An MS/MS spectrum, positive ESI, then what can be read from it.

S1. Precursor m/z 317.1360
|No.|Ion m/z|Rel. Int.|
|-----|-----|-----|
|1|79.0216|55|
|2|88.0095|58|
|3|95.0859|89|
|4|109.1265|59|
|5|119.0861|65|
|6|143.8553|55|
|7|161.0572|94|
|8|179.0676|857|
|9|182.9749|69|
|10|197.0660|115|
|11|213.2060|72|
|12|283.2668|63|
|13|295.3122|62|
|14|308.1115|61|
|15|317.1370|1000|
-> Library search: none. Formula: undetermined. Low-mass fragments fit 119.0861 C9H11+, 95.0859 C7H11+. tR 3.5 min.

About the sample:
Species: Euphorbiaceae
Mass spectrometer: Q-Exactive Plus
Preparation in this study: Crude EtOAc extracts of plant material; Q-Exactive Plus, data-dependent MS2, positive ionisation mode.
Material: plant crude extract
Setting: New Caledonia
Extract: ethyl acetate
Method: Q-Exactive Plus, ddMS2, positive mode
Data set: New Caledonian Euphorbiaceae part1
Keywords: euphorbiaceae, new-caledonia
